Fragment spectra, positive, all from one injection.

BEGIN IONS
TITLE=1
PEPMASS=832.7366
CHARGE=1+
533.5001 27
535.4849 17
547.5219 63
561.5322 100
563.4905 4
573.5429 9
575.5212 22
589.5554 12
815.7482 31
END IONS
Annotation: Ion formula probably C52H98NO6+. A better scan would help confirm this. RT = 1621 s

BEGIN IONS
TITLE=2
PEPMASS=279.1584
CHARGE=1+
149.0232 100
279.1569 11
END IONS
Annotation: C16H23O4+; most likely C16H22O4 as [M+H]+. No structure assigned. RT = 1587 s.
Peaks:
149.0232 = C8H5O3+
279.1569 = C16H23O4+ (precursor)
Structure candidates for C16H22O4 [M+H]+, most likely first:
Dibutyl phthalate, CCCCOC(=O)c1ccccc1C(=O)OCCCC, p=27%
Octyl hydrogen phthalate, CCCCCCCCOC(=O)c1ccccc1C(=O)O, p=6%
Diisobutyl phthalate, CC(C)COC(=O)c1ccccc1C(=O)OCC(C)C, p=6%
other, p=61%

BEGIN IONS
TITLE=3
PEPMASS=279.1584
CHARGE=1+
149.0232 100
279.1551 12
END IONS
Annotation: C16H23O4+; most likely C16H22O4 as [M+H]+. No structure assigned. RT = 1597 s.
Peaks:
149.0232 = C8H5O3+
Structure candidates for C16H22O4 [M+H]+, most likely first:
Dibutyl phthalate, CCCCOC(=O)c1ccccc1C(=O)OCCCC, p=29%
Diisobutyl phthalate, CC(C)COC(=O)c1ccccc1C(=O)OCC(C)C, p=8%
Octyl hydrogen phthalate, CCCCCCCCOC(=O)c1ccccc1C(=O)O, p=7%
other, p=56%

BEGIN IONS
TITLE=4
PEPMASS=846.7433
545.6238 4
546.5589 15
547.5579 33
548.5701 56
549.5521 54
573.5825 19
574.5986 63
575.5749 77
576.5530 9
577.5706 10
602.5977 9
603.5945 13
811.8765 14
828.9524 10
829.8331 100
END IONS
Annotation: Ion formula probably C53H98NO6+. What was isolated is the M+2 isotope of that ion. RT = 1609 s

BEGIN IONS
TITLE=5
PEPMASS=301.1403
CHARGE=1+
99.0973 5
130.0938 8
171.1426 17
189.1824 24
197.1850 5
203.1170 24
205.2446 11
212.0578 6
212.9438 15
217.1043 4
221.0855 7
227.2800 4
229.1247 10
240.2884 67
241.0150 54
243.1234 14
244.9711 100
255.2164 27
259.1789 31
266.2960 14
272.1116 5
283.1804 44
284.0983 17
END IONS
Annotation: Composition C16H22NaO4+; not identified further. This ion alone may not settle the call. RT = 1598 s

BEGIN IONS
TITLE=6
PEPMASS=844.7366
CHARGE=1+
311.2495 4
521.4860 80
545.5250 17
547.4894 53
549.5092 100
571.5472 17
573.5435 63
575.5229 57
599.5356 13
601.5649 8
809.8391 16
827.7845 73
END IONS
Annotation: Ion formula probably C53H98NO6+. RT = 1625 s

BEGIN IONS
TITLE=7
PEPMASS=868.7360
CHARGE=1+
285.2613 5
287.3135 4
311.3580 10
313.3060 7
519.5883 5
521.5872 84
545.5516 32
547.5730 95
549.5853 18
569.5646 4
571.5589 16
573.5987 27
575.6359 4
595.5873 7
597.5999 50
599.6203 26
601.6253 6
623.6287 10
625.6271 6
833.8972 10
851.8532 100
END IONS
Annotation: Ion formula probably C55H98NO6+. RT = 1611 s

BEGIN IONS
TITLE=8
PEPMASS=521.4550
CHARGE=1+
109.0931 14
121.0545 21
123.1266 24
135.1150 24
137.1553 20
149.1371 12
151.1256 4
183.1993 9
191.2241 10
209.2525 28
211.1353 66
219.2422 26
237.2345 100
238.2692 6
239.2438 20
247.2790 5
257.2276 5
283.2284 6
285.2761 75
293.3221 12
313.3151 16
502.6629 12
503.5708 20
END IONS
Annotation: Ion formula probably C33H61O4+. RT = 1603 s

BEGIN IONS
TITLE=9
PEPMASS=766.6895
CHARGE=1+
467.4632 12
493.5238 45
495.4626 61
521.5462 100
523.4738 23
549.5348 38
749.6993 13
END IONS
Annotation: Ion formula probably C47H92NO6+. RT = 1602 s

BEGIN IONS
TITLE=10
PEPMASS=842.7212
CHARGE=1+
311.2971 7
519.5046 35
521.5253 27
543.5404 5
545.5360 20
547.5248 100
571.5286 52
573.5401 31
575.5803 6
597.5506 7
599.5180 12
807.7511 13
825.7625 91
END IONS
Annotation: Ion formula probably C53H96NO6+. RT = 1595 s

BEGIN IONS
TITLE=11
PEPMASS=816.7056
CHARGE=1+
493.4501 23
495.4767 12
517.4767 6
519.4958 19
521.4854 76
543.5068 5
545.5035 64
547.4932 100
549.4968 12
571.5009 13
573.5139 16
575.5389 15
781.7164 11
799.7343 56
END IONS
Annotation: Ion formula probably C51H94NO6+. RT = 1595 s

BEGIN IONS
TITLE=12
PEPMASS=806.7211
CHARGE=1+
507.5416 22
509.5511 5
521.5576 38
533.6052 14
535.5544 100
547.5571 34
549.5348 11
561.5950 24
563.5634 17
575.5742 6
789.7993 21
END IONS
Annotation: Ion formula probably C50H96NO6+. A better scan would help confirm this. RT = 1619 s

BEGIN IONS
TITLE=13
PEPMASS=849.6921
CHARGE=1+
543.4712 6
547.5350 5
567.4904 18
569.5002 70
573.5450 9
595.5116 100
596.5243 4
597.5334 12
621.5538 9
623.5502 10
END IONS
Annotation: Ion formula probably C53H94NaO6+. A better scan would help confirm this. RT = 1614 s

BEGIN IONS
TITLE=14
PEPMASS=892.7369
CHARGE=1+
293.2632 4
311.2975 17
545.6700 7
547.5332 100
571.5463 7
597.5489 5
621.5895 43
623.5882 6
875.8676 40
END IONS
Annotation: Ion formula probably C57H98NO6+. A better scan would help confirm this. RT = 1596 s.
Peaks:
571.5463 = C39H71O2+

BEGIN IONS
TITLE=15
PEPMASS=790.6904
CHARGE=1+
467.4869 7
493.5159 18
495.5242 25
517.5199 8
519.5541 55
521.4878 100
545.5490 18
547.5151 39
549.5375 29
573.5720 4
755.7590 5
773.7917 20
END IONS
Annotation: Composition C49H92NO6+; not identified further. A better scan would help confirm this. RT = 1589 s

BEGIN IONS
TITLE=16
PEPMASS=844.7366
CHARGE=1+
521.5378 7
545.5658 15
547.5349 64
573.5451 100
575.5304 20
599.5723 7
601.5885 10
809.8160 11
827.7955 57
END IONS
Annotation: Composition C53H98NO6+; not identified further. A better scan would help confirm this. RT = 1616 s

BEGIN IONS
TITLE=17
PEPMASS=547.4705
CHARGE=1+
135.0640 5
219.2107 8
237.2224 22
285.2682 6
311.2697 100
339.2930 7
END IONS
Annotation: Ion formula probably C35H63O4+. A better scan would help confirm this. Some main peaks are unassigned, so the spectrum may be mixed. RT = 1614 s

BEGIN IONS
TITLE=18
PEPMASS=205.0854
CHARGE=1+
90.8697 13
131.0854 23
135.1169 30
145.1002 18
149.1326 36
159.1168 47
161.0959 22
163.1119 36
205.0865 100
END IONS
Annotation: Ion formula probably C12H13O3+. The call may need more than this one scan. RT = 1586 s

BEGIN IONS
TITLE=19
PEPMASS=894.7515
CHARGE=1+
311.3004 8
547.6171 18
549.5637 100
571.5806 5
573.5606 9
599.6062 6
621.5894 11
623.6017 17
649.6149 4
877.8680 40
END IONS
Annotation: Composition C57H100NO6+; not identified further. A better scan would help confirm this. RT = 1618 s

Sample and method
Species: Homo sapiens
Mass spectrometer: LTQ Orbitrap Velos
Study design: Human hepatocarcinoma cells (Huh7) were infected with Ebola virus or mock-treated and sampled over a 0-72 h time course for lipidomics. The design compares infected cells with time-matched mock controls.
This injection: time: 0 h; material: hepatocarcinoma cell line cells; method: lipidomics LC-MS/MS positive mode, LTQ Orbitrap Velos; extract: chloroform/methanol lipid phase (MPLEx); treatment: Ebola virus infection
Data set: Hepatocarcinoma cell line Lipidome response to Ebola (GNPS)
Keywords: omics, lipidomics, Ebola
